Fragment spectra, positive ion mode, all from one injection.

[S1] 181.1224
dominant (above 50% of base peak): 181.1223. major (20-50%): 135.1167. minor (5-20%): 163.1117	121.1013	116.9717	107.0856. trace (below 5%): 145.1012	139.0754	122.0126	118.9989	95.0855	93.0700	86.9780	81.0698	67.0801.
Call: [M+H]+ of C11H16O2, probably Dihydroactinidiolide, CC1(C)CCCC2(C)OC(=O)C=C12. Likely class: Benzofurans. Estimated probability 0.81. Retention 4.4 min.
Annotated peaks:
  181.1223 precursor
  163.1117 C11H15O+ (H2O lost)
  145.1012 C11H13+ (2 H2O lost)
  139.0754 C8H11O2+ (C3H6 lost)
  135.1167 C10H15+ (CH2O2 lost)
  121.1013 C9H13+ (C2H4O2 lost)
  107.0856 C8H11+ (C3H6O2 lost)
  95.0855 C7H11+ (C4H6O2 lost)
  93.0700 C7H9+ (C4H8O2 lost)
  81.0698 C6H9+
Possible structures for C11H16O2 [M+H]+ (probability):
  0.81 Dihydroactinidiolide, CC1(C)CCCC2(C)OC(=O)C=C12
  0.19 not listed

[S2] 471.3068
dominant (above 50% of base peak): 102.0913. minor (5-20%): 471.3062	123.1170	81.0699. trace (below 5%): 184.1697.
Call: Tentative composition C24H43N2O7+. Estimated probability 0.80. Retention 4.5 min.
Annotated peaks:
  471.3062 precursor
  184.1697 C11H22NO+
  123.1170 C9H15+
  102.0913 C5H12NO+
  81.0699 C6H9+

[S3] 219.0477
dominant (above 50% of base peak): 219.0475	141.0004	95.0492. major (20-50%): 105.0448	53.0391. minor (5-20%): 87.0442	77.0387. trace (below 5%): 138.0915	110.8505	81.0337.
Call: [M+H]+ of C12H10O2S, probably Diphenylsulfone, O=S(=O)(c1ccccc1)c1ccccc1. Likely class: Benzene and substituted derivatives. Estimated probability 0.90. Retention 4.8 min.
Annotated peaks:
  219.0475 precursor
  141.0004 C6H5O2S+ from *S(=O)(=O)c1ccccc1
  95.0492 C6H7O+
  87.0442 C4H7O2+
  81.0337 C5H5O+
  77.0387 C6H5+ phenyl
  53.0391 C4H5+
Possible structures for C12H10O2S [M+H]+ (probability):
  0.90 Diphenylsulfone, O=S(=O)(c1ccccc1)c1ccccc1
  0.10 not listed

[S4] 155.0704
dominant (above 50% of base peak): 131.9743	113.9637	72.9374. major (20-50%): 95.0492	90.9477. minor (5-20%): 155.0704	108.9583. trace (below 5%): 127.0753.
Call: Ion formula C8H11O3+; adduct and structure open. Much of the strong signal is not assigned to this ion. Retention 4.8 min.

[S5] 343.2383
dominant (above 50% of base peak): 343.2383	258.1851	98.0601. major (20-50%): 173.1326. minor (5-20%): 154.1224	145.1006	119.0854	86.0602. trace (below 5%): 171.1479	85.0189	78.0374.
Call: Candidate ion formulas, none certain: C21H31N2O2+ 0.87. Top candidate: [M+H]+ of C21H30N2O2. Assuming C21H31N2O2+: fragments: 258.1851 C17H24NO+, 173.1326 C13H17+, 154.1224 C9H16NO+, 145.1006 C11H13+, 119.0854 C9H11+, 98.0601 C5H8NO+, 86.0602 C4H8NO+. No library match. Retention 4.9 min.

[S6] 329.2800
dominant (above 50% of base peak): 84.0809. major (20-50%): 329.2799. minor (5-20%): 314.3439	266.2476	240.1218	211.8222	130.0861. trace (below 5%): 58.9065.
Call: [M+H]+ of C18H36N2O3; a weak lead is Lauroyl Lysine, CCCCCCCCCCCC(=O)NCCCCC(N)C(=O)O or something close to it. Likely class: Carboxylic acids and derivatives. Estimated probability 0.63. Retention 5.0 min.
Annotated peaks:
  329.2799 precursor
  266.2476 C17H32NO+ (CH5NO2 lost)
  130.0861 C6H12NO2+
  84.0809 C5H10N+
Possible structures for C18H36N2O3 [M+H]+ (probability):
  0.63 Lauroyl Lysine, CCCCCCCCCCCC(=O)NCCCCC(N)C(=O)O
  0.10 Lys-C12:0, CCCCCCCCCCCC(=O)NC(CCCCN)C(=O)O
  0.27 not listed

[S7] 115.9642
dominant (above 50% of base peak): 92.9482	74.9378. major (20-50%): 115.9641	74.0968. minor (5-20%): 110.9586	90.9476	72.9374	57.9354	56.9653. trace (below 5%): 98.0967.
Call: Likely inorganic or metal-containing ion. Estimated probability 0.80. Retention 5.0 min.

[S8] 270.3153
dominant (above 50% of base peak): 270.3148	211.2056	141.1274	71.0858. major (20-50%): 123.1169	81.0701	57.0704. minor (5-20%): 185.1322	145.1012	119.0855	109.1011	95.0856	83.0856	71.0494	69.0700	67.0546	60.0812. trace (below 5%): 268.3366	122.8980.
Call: Tentative composition C18H40N+. The call may need more than this one scan. Retention 5.0 min.

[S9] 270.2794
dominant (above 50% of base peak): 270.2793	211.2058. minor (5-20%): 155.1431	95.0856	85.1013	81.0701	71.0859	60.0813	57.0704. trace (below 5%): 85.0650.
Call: Tentatively trimethyl(5-oxotetradecyl)azanium, CCCCCCCCCC(=O)CCCC[N+](C)(C)C (C17H36NO, [M]+). Estimated probability 0.55. Retention 5.1 min.
Annotated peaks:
  270.2793 precursor
  211.2058 C14H27O+ (C3H9N lost)
  155.1431 C10H19O+
  95.0856 C7H11+
  85.1013 C6H13+
  85.0650 C5H9O+
  81.0701 C6H9+
  71.0859 C5H11+
  60.0813 C3H10N+
  57.0704 C4H9+
Possible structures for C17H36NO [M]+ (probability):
  0.55 trimethyl(5-oxotetradecyl)azanium, CCCCCCCCCC(=O)CCCC[N+](C)(C)C
  0.45 not listed

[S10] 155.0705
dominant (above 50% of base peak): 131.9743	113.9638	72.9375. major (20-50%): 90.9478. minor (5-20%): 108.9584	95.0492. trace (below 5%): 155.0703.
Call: Ion formula C8H11O3+; adduct and structure open. Much of the strong signal is not assigned to this ion. Retention 5.2 min.

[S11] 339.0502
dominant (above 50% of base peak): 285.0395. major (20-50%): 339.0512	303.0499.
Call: Tentative composition C18H11O7+. Estimated probability 0.89. Retention 5.2 min.
Annotated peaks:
  339.0512 precursor
  285.0395 C15H9O6+ (C3H2O lost)

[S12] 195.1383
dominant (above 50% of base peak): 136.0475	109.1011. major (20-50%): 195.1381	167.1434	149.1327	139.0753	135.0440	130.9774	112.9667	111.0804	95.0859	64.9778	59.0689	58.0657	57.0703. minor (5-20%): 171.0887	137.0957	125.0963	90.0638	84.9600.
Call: Ion formula C12H19O2+; adduct and structure open. Estimated probability 0.98. Retention 5.3 min.
Annotated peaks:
  195.1381 precursor
  167.1434 C11H19O+ (CO lost)
  149.1327 C11H17+ (CH2O2 lost)
  139.0753 C8H11O2+ (C4H8 lost)
  137.0957 C9H13O+ (C3H6O lost)
  125.0963 C8H13O+ (C4H6O lost)
  111.0804 C7H11O+ (C5H8O lost)
  109.1011 C8H13+ (C4H6O2 lost)
  95.0859 C7H11+
  57.0703 C4H9+

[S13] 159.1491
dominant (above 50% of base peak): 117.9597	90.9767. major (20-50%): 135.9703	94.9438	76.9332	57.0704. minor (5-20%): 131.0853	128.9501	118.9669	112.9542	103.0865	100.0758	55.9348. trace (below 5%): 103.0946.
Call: Ion formula C8H19N2O+; adduct and structure open. This scan alone may not settle the call. Much of the strong signal is not assigned to this ion. Retention 5.3 min.

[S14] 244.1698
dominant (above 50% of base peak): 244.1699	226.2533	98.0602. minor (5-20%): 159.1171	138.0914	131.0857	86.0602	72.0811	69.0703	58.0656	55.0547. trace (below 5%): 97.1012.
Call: Tentative composition C16H22NO+. Estimated probability 0.88. Retention 5.3 min.
Annotated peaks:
  244.1699 precursor
  159.1171 C12H15+ (C4H7NO lost)
  138.0914 C8H12NO+
  131.0857 C10H11+
  98.0602 C5H8NO+
  97.1012 C7H13+
  86.0602 C4H8NO+
  72.0811 C4H10N+
  69.0703 C5H9+
  58.0656 C3H8N+
  55.0547 C4H7+

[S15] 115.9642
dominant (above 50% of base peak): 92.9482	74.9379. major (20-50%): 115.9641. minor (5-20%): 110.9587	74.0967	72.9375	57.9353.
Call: Likely inorganic or metal-containing ion. Estimated probability 0.80. Retention 5.4 min.

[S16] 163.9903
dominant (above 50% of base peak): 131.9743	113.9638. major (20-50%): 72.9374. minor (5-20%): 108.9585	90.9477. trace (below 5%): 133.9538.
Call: Likely inorganic or metal-containing ion. Estimated probability 0.80. Retention 5.4 min.

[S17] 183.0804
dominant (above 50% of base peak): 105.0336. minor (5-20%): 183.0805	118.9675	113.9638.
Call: [M+H]+ of C13H10O, probably Benzophenone, O=C(c1ccccc1)c1ccccc1. Likely class: Benzene and substituted derivatives. Estimated probability 0.88. Retention 5.4 min.
Annotated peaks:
  183.0805 precursor
  105.0336 C7H5O+ benzoyl
Possible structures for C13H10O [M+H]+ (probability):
  0.88 Benzophenone, O=C(c1ccccc1)c1ccccc1
  0.12 not listed

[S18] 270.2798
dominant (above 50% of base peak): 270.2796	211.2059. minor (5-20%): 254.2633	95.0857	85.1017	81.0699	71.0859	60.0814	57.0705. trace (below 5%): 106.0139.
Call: Tentatively trimethyl(5-oxotetradecyl)azanium, CCCCCCCCCC(=O)CCCC[N+](C)(C)C (C17H36NO, [M]+). Estimated probability 0.54. Retention 5.5 min.
Annotated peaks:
  270.2796 precursor
  211.2059 C14H27O+ (C3H9N lost)
  95.0857 C7H11+
  85.1017 C6H13+
  81.0699 C6H9+
  71.0859 C5H11+
  60.0814 C3H10N+
  57.0705 C4H9+
Possible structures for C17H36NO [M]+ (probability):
  0.54 trimethyl(5-oxotetradecyl)azanium, CCCCCCCCCC(=O)CCCC[N+](C)(C)C
  0.46 not listed

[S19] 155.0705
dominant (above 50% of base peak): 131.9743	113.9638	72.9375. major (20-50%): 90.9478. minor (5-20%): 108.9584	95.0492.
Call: Ion formula C8H11O3+; adduct and structure open. Much of the strong signal is not assigned to this ion. Retention 5.5 min.

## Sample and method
Source given for the study: environmental samples
Acquired on: Q Exactive
Preparation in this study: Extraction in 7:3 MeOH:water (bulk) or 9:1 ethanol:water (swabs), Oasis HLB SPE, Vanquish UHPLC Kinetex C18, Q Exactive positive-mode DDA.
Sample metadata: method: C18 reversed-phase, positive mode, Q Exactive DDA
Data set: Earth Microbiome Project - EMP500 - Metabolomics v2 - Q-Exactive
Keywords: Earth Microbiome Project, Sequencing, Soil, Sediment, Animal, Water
